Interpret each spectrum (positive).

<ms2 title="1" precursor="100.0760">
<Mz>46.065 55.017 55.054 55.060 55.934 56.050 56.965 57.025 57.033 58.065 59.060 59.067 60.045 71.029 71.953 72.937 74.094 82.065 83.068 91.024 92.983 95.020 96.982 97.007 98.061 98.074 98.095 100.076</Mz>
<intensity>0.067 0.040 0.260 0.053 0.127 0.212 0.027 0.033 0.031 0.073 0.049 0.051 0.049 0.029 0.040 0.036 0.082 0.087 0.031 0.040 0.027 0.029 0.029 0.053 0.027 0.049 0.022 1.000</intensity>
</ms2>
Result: Tentative composition C5H10NO+. RT = 1.1 min.
Peak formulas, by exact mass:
  46.065 C2H8N+ loss of C3H2O
  55.017 C3H3O+ loss of C2H7N
  55.054 C4H7+ loss of CH3NO
  56.050 C3H6N+ loss of C2H4O
  57.033 C3H5O+ loss of C2H5N
  58.065 C3H8N+ loss of C2H2O
  60.045 C2H6NO+ loss of C3H4
  82.065 C5H8N+ loss of H2O
  100.076 C5H10NO+ precursor

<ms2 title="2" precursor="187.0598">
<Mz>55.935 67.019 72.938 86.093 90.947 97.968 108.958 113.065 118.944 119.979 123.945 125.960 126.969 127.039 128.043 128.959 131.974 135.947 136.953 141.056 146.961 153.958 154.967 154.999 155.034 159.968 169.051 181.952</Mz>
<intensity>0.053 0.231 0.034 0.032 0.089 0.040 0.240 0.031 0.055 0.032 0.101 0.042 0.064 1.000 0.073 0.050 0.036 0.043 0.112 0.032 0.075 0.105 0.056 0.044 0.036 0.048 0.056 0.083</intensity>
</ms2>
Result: C8H11O5+; most likely C8H10O5 as [M+H]+. No structure assigned. RT = 1.5 min.
Peak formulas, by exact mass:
  67.019 C4H3O+
  127.039 C6H7O3+ loss of C2H4O2

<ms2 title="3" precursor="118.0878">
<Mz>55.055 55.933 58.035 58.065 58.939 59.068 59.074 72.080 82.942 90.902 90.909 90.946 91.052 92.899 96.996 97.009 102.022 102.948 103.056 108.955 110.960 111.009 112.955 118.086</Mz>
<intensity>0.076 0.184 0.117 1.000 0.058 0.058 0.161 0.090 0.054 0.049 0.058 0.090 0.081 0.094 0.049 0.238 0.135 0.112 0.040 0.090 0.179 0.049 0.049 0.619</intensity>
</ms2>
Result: By mass alone: 58.065 C3H8N+, 55.055 C4H7+. RT = 2.2 min

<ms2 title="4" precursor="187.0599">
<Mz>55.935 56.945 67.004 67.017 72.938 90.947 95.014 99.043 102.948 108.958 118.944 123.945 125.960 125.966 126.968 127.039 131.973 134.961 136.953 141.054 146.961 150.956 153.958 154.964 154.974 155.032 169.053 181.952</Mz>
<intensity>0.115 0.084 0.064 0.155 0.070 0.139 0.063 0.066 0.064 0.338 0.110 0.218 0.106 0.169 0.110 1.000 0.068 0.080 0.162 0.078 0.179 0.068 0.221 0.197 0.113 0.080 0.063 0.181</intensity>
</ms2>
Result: Tentative composition C8H11O5+. Some main peaks are unassigned, so the spectrum may be mixed. RT = 2.4 min

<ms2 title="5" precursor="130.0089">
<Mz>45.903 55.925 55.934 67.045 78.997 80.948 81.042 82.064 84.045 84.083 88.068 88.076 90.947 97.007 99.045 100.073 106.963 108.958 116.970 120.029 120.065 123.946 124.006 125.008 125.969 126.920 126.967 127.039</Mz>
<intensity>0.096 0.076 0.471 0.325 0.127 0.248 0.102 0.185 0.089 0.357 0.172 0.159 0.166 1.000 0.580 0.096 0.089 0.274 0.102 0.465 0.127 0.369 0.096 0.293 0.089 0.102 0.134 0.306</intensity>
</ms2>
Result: Not annotated. RT = 2.5 min

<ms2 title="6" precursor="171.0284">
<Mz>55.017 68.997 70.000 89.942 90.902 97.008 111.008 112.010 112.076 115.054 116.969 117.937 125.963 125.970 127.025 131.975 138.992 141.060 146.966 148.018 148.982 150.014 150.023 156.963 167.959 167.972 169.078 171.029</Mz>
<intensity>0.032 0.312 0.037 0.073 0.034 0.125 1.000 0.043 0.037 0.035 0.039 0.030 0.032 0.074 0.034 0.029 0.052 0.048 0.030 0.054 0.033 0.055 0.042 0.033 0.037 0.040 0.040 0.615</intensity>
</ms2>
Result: C7H7O5+; most likely C7H6O5 as [M+H]+. No structure assigned. RT = 2.9 min.
Peak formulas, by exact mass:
  68.997 C3HO2+
  111.008 C5H3O3+ loss of C2H4O2
  171.029 C7H7O5+ precursor
Structure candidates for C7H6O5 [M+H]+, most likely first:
  (2,6-dioxo-3H-pyran-3-yl) acetate, CC(=O)OC1C=CC(=O)OC1=O, p=9%
  methyl 2-(2-oxo-1,3-dioxol-4-yl)prop-2-enoate, C=C(C(=O)OC)c1coc(=O)o1, p=3%
  not listed, p=88%

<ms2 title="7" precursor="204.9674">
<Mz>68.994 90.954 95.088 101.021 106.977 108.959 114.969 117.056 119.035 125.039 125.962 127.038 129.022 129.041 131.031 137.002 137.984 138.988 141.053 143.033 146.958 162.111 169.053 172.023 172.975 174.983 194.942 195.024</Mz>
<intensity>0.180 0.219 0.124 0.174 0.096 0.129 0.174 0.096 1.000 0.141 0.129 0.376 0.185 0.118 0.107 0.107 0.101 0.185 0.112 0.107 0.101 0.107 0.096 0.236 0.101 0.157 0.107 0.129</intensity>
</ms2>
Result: Tentative composition C5H3Cl2N4O+. Some main peaks are unassigned, so the spectrum may be mixed. RT = 2.9 min

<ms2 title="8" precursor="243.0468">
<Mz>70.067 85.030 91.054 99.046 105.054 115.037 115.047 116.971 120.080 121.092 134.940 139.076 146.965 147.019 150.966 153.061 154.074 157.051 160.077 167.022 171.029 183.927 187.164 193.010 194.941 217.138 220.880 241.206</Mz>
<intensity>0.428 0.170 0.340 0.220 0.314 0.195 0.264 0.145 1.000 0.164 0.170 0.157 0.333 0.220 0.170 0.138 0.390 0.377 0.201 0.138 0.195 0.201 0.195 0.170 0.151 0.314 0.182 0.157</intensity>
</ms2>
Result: By mass alone: 105.054 C4H9O3+, 91.054 C7H7+. Possible markers: 91.054 (benzyl or tropylium). RT = 3.4 min

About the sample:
Organism or sample type: Dictyotales
Acquired on: UHPLC-ESI-MS qTof
Preparation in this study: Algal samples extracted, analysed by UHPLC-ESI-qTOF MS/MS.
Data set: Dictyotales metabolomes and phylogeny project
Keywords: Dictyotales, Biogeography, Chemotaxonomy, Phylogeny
